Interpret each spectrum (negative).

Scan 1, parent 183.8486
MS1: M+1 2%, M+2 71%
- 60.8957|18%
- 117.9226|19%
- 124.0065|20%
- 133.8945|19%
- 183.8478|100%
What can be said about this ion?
Likely inorganic or metal-containing ion. Retention 261 s. Collision energy 35.

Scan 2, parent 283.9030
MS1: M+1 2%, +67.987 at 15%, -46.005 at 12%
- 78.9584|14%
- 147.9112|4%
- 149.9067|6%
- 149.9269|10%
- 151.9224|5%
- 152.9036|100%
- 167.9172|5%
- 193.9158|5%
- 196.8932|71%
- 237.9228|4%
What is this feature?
Likely inorganic or metal-containing ion. Retention 202 s. Collision energy 35.

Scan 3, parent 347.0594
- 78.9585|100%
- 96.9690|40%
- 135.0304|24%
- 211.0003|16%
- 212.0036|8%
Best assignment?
Likely 3'-AMP, Nc1ncnc2c1ncn2C1OC(CO)C(OP(=O)(O)O)C1O or a close isomer (C10H14N5O7P, [M-H]-). Likely class: Purine nucleotides. The selected precursor is its M+1 isotope peak. The spectrum may be mixed. Retention 229 s. Collision energy 35.

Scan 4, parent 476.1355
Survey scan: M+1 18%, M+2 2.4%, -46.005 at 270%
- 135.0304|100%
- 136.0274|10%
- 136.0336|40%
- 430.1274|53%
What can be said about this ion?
Ion formula C17H23N4O12-; adduct and structure open. Likely class: Purine nucleosides. The selected precursor is its M+1 isotope peak. Retention 256 s. Collision energy 35.

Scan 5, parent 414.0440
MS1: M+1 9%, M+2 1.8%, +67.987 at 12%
- 78.9585|40% "O3P- metaphosphate"
- 96.9689|9% "H2O4P- dihydrogen phosphate"
- 134.0464|17%
- 211.0002|87%
- 346.0542|100% "C10H13N5O7P-"
What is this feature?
[M-H+HCOONa]- of C10H14N5O7P, probably adenosine 5'-monophosphate, Nc1ncnc2c1ncn2C1OC(COP(=O)(O)O)C(O)C1O. Another ion of the same compound would help confirm this. Retention 233 s. Collision energy 35.

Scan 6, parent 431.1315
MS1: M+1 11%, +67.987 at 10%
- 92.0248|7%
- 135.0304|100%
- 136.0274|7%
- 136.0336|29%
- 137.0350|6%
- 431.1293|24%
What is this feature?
No annotation. Retention 254 s. Collision energy 35.

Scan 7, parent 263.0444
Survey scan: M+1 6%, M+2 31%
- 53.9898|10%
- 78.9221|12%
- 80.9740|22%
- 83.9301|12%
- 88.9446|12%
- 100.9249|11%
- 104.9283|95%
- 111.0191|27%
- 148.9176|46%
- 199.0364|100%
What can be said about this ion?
Ion formula C9H12ClN2O5-; adduct and structure open. Another ion of the same compound would help confirm this. Some main peaks are unassigned, so the spectrum may be mixed. Retention 205 s. Collision energy 35.

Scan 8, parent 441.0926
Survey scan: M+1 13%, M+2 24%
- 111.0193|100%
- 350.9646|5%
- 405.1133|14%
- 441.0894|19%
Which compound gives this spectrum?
Neutral losses: HCl to 405.1133. Retention 226 s. Collision energy 35.

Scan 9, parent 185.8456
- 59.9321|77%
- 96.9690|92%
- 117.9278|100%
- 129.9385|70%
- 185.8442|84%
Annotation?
Likely inorganic or metal-containing ion. Retention 263 s. Collision energy 35.

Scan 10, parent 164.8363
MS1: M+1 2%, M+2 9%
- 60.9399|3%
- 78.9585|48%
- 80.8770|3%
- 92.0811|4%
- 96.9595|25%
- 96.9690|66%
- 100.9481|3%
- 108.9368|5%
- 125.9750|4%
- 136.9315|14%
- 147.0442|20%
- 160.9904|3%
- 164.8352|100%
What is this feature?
Likely inorganic or metal-containing ion. Retention 260 s. Collision energy 35.

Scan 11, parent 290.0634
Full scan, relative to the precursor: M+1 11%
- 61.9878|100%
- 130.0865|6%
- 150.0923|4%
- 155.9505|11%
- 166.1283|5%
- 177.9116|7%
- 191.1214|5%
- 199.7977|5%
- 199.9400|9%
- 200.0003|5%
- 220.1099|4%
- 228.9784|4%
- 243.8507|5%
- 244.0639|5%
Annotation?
Tentative formulas, best first: C9H12N3O8- 0.57. Retention 205 s. Collision energy 35.

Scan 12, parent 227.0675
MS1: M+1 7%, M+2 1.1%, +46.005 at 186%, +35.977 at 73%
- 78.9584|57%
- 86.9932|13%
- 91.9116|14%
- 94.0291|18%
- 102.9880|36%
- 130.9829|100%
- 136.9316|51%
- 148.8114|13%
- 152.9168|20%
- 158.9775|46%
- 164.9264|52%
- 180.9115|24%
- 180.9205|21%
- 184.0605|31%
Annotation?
Ion formula C9H11N2O5-; adduct and structure open. Some main peaks are unassigned, so the spectrum may be mixed. Retention 203 s. Collision energy 35.

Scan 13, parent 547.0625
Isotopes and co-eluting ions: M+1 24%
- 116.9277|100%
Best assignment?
Likely inorganic or metal-containing ion. Retention 258 s. Collision energy 35.

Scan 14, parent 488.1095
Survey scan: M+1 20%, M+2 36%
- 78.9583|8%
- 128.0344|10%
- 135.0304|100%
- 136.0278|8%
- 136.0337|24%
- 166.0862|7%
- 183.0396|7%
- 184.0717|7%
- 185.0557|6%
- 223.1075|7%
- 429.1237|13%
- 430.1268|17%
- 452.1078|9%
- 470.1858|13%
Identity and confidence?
Unassigned. Retention 254 s. Collision energy 35.

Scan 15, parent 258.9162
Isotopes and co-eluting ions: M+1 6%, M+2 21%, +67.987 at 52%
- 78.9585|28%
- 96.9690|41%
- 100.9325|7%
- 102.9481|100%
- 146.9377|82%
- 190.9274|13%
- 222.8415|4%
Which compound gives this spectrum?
Likely inorganic or metal-containing ion. Retention 207 s. Collision energy 35.

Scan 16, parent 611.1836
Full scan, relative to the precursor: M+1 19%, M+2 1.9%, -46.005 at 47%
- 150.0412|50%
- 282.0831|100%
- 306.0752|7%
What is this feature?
No confident match or formula. Retention 243 s. Collision energy 35.

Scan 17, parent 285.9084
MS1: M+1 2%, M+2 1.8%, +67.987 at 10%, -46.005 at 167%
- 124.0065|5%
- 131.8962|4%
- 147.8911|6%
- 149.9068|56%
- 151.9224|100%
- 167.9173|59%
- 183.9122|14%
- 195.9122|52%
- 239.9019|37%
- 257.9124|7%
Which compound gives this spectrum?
Likely inorganic or metal-containing ion. Retention 252 s. Collision energy 35.

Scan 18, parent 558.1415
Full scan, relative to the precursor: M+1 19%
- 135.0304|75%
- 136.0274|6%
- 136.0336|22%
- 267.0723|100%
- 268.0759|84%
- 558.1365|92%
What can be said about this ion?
Unknown. Retention 242 s. Collision energy 35.

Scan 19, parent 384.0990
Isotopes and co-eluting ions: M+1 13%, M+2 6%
- 92.0248|7% "C4H2N3-"
- 116.9277|6%
- 135.0304|100% "C5H3N4O-"
- 248.0584|4% "C9H14NO5S-"
- 384.0966|20% "C14H18N5O6S- precursor"
What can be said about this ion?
[M-H]- of C14H19N5O6S; best candidate, uncertain: NC(CCSCC1OC(n2cnc3c(O)ncnc32)C(O)C1O)C(=O)O. Retention 224 s. Collision energy 35.
Ranked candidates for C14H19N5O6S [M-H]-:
NC(CCSCC1OC(n2cnc3c(O)ncnc32)C(O)C1O)C(=O)O, p=58%
not listed, p=42%

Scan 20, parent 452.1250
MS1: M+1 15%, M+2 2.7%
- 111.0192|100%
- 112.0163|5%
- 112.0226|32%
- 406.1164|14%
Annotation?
Likely formula C15H22N2O11 ([M+HCOO]-, ion C16H23N2O13-). The selected precursor is its M+1 isotope peak. Retention 224 s. Collision energy 35.

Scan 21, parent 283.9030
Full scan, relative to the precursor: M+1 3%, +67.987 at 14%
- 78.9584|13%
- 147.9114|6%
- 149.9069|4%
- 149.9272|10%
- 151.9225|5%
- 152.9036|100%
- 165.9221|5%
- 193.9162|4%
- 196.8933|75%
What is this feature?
Likely inorganic or metal-containing ion. Retention 228 s. Collision energy 35.

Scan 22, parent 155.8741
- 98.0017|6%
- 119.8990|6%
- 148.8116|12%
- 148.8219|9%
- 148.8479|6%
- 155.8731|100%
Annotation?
Likely inorganic or metal-containing ion. Retention 205 s. Collision energy 35.

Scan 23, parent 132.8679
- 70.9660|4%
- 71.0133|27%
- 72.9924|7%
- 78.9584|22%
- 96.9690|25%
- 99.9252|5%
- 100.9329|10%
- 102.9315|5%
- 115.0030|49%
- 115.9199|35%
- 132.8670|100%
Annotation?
Unassigned. The spectrum may be mixed. Retention 262 s. Collision energy 35.

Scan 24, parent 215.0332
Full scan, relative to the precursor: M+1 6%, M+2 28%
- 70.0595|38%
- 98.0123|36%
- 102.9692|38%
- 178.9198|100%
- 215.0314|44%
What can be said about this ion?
Tentative composition C5H12O7P-. Some main peaks are unassigned, so the spectrum may be mixed. Retention 261 s. Collision energy 35.

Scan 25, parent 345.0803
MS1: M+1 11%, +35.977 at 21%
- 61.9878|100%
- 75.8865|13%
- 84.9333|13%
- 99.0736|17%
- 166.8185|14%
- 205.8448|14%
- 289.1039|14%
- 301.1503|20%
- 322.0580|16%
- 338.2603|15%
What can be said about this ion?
No confident match or formula. Retention 245 s. Collision energy 35.

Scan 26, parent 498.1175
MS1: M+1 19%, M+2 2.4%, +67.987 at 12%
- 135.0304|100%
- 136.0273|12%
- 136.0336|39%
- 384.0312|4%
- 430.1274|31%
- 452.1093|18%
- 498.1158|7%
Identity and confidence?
Neutral losses: CH2O2 to 452.1093. Retention 256 s. Collision energy 35.

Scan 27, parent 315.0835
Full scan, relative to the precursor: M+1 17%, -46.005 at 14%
- 137.0348|100% "C6H5N2O2-"
- 255.0430|4%
Which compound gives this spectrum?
Tentative composition C12H15N2O8-. Retention 257 s. Collision energy 35.

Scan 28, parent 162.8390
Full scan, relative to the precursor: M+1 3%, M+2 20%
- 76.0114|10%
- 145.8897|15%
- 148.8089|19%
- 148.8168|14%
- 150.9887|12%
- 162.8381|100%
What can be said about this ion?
Likely inorganic or metal-containing ion. Retention 219 s. Collision energy 35.

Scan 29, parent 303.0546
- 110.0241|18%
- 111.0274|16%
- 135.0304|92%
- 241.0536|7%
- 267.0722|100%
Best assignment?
Tentative composition C11H12NO9-. The selected precursor is its M+1 isotope peak. The spectrum may be mixed. Retention 251 s. Collision energy 35.

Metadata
Organism or sample type: Homo sapiens
MS platform: Thermo Fusion Tribrid Orbitrap
Clinical group: non-IBD control
Material: colon biopsy
Treatment: none (non-IBD control)
This injection: factor: Control; sample source: Biopsy; chromatography: Reversed phase; ACQUITY UPLC CSH C18 (100 x 1 mm, 1.7 um)
Study: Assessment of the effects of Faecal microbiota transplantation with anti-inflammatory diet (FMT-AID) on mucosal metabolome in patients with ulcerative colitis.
